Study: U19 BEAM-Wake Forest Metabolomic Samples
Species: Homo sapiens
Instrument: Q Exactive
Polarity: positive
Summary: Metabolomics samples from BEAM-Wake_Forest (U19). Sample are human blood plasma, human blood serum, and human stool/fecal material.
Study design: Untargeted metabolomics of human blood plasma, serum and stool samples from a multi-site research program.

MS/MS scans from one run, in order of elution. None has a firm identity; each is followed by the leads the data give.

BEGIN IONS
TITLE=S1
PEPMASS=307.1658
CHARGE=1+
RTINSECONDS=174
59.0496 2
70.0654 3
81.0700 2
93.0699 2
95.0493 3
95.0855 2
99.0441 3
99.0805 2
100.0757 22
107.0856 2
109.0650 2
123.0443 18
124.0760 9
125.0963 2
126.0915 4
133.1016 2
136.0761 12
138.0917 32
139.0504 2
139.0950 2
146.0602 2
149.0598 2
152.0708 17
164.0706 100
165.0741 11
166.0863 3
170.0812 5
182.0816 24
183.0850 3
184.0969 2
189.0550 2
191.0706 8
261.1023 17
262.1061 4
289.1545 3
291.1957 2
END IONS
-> Main product ions: 164.0706 C9H10NO2+, 138.0917 C8H12NO+. Ion formula probably C16H23N2O4+. (p = 0.77)

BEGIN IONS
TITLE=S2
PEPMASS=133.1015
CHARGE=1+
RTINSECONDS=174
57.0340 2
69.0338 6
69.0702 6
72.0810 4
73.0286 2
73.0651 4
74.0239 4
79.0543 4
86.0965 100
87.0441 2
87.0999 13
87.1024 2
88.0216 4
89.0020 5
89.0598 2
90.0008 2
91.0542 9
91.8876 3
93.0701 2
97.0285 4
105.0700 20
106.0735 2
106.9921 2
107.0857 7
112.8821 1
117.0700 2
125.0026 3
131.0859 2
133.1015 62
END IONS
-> Precursor loses C2H4 to 105.0700. Low-mass fragments fit 107.0857 C8H11+, 105.0700 C8H9+, 91.0542 C7H7+. No confident formula. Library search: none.

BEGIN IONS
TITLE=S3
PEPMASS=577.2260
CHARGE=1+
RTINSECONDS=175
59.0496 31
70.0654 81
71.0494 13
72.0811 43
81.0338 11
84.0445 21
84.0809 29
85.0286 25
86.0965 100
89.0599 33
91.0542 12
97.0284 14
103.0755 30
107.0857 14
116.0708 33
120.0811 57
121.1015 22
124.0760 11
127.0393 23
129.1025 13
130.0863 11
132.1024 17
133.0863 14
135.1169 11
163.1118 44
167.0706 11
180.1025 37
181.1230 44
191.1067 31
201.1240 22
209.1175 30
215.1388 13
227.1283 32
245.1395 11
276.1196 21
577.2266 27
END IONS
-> Low-mass fragments fit 163.1118 C11H15O+, 120.0811 C8H10N+, 116.0708 C5H10NO2+, 89.0599 C4H9O2+, 86.0965 C5H12N+, 72.0811 C4H10N+, 70.0654 C4H8N+, 59.0496 C3H7O+. Often a marker: 120.0811 (phenylalanine immonium), 89.0599 (polyethylene glycol unit), 86.0965 (leucine or isoleucine immonium); isomers are possible. No confident formula. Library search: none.

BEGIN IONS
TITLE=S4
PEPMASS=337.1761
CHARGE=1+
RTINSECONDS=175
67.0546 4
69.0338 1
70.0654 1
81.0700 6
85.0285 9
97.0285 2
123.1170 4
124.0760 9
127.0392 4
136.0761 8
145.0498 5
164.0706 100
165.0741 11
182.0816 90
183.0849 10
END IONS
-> Ion C17H25N2O5+, likely [M+H]+ of C17H24N2O5; structure open. This scan alone may not settle the call. (p = 0.76)

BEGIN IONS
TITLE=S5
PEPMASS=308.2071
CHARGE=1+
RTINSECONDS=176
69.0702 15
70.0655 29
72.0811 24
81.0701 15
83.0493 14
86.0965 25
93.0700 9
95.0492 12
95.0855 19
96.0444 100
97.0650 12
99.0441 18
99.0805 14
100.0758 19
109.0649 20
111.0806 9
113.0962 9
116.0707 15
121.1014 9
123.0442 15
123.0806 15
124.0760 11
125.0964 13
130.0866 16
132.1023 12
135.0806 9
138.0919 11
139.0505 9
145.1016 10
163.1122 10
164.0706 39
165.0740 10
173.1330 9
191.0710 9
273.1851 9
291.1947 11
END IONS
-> Fragments: 164.0706 C9H10NO2+, 96.0444 C5H6NO+, 70.0655 C4H8N+. Ion formula probably C14H30NO6+. (p = 0.68)

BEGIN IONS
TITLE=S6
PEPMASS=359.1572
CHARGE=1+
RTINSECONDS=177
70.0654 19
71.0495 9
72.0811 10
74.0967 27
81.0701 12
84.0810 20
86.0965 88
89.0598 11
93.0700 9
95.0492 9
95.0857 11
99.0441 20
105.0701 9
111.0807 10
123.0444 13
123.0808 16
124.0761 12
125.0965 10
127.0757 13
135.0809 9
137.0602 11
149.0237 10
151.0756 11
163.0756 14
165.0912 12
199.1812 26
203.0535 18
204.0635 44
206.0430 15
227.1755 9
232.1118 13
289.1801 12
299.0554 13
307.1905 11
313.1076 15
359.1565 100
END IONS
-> Ion formula probably C17H24N2NaO5+. Another ion of the same compound would help confirm this. (p = 0.66)

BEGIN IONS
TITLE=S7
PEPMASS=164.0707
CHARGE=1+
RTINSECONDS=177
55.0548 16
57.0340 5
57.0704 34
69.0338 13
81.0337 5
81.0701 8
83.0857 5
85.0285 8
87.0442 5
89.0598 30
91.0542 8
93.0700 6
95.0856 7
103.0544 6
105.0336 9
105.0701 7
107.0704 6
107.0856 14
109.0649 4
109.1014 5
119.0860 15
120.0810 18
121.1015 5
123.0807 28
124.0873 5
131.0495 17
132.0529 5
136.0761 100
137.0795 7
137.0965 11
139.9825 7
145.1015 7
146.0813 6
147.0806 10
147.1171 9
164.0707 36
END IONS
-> Precursor loses CO to 136.0761, CO2 to 120.0810. Fragment formulas: 136.0761 C8H10NO+, 120.0810 C8H10N+, 55.0548 C4H7+. Ion formula C9H10NO2+; adduct and structure open.

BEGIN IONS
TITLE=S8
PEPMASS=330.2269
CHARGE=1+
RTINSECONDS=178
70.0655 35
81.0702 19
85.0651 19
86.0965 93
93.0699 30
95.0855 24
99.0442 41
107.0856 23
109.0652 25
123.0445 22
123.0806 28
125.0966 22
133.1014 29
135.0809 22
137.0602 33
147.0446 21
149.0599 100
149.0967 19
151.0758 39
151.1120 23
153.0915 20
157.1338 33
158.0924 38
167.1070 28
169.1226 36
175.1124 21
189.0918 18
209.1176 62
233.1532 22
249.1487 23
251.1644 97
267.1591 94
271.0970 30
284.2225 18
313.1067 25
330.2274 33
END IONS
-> Precursor loses CH2O2 to 284.2225. Ion formula probably C17H32NO5+. This scan alone may not settle the call. (p = 0.85)
